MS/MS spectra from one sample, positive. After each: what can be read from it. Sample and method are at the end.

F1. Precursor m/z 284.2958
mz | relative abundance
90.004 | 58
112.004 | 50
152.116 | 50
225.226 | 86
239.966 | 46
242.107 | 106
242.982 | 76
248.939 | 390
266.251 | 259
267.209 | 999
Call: Best ion formula, uncertain: C18H38NO+. Some main peaks are unassigned, so the spectrum may be mixed. Retention 0.0 min.

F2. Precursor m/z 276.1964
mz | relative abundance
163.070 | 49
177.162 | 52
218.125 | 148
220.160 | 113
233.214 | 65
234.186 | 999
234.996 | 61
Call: C17H26NO2+; most likely C17H25NO2 as [M+H]+. No structure assigned. A better scan would help confirm this. Confidence 0.82. Retention 0.1 min.
Peaks:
- 234.186 = C15H24NO+ loss of C2H2O

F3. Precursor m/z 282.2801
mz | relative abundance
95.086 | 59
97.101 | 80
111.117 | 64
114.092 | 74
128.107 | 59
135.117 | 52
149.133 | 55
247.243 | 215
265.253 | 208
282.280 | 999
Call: A weak lead: FA 18:1 amide, C18H35NO, [M+H]+. Confidence 0.61. Retention 0.2 min.
Peaks:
- 95.086 = C7H11+
- 97.101 = C7H13+
- 111.117 = C8H15+
- 114.092 = C6H12NO+
- 128.107 = C7H14NO+
- 135.117 = C10H15+
- 149.133 = C11H17+
- 247.243 = C18H31+ loss of H2O + NH3
- 265.253 = C18H33O+ loss of NH3
- 282.280 = C18H36NO+ (precursor)

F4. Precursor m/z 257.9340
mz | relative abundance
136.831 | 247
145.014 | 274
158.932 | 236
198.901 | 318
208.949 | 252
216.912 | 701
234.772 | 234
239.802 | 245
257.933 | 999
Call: Likely inorganic or metal-containing ion. Confidence 0.65. Retention 0.3 min.

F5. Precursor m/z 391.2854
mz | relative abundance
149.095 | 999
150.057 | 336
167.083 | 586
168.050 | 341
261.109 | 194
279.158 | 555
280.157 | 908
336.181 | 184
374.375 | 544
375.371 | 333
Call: Best ion formula, uncertain: C24H39O4+. A better scan would help confirm this. Some main peaks are unassigned, so the spectrum may be mixed. Retention 0.3 min.

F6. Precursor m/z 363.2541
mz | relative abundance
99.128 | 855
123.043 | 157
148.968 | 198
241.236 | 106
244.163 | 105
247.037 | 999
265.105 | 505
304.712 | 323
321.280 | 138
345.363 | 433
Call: Best ion formula, uncertain: C22H35O4+. A better scan would help confirm this. Some main peaks are unassigned, so the spectrum may be mixed. Retention 0.3 min.

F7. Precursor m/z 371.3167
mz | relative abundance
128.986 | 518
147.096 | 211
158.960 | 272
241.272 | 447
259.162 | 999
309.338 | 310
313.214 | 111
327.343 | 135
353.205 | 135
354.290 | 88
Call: Best ion formula, uncertain: C22H43O4+. A better scan would help confirm this. Some main peaks are unassigned, so the spectrum may be mixed. Retention 0.3 min.

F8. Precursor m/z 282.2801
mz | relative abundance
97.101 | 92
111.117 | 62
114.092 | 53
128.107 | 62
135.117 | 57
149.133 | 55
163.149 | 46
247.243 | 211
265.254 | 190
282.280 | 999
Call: A weak lead: FA 18:1 amide, C18H35NO, [M+H]+. Confidence 0.61. Retention 0.4 min.
Peaks:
- 97.101 = C7H13+
- 111.117 = C8H15+
- 114.092 = C6H12NO+
- 128.107 = C7H14NO+
- 135.117 = C10H15+
- 149.133 = C11H17+
- 247.243 = C18H31+ loss of H2O + NH3
- 265.254 = C18H33O+ loss of NH3
- 282.280 = C18H36NO+ (precursor)

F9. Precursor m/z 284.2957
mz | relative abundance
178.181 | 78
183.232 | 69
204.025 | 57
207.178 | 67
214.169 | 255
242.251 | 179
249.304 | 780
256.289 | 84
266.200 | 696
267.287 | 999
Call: Best ion formula, uncertain: C18H38NO+. Some main peaks are unassigned, so the spectrum may be mixed. Retention 0.4 min.

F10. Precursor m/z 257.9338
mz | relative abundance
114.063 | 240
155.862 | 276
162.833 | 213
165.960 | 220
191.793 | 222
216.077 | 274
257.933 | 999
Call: Likely inorganic or metal-containing ion. Confidence 0.65. Retention 0.4 min.

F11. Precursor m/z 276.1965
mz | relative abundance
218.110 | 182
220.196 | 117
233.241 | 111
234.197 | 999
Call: Composition C17H26NO2+; not identified further. A better scan would help confirm this. Retention 0.5 min.

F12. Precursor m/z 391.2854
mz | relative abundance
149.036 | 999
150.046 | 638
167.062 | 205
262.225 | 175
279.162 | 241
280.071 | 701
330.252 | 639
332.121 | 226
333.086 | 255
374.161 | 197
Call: Best ion formula, uncertain: C24H39O4+. A better scan would help confirm this. Some main peaks are unassigned, so the spectrum may be mixed. Retention 0.5 min.

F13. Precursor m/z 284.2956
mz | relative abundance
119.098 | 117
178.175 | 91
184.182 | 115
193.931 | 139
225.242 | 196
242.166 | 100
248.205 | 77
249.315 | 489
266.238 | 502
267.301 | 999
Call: Best ion formula, uncertain: C18H38NO+. Some main peaks are unassigned, so the spectrum may be mixed. Retention 0.6 min.

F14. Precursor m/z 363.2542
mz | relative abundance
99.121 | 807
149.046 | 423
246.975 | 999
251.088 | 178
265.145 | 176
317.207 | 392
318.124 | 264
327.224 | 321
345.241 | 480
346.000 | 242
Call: Best ion formula, uncertain: C22H35O4+. A better scan would help confirm this. Some main peaks are unassigned, so the spectrum may be mixed. Retention 0.7 min.

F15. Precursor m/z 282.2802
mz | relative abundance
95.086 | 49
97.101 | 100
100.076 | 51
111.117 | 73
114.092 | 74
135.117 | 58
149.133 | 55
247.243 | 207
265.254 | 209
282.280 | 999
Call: A weak lead: FA 18:1 amide, C18H35NO, [M+H]+. Confidence 0.61. Retention 0.7 min.
Peaks:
- 95.086 = C7H11+
- 97.101 = C7H13+
- 100.076 = C5H10NO+
- 111.117 = C8H15+
- 114.092 = C6H12NO+
- 135.117 = C10H15+
- 149.133 = C11H17+
- 247.243 = C18H31+ loss of H2O + NH3
- 265.254 = C18H33O+ loss of NH3
- 282.280 = C18H36NO+ (precursor)

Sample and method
Organism: Homo sapiens
Instrument: LTQ Orbitrap Velos
Study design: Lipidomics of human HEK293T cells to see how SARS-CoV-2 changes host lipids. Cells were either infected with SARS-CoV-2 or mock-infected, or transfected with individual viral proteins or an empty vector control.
Material: cells
Treatment: mock infection
Strain: HEK293T-ACE2
Study: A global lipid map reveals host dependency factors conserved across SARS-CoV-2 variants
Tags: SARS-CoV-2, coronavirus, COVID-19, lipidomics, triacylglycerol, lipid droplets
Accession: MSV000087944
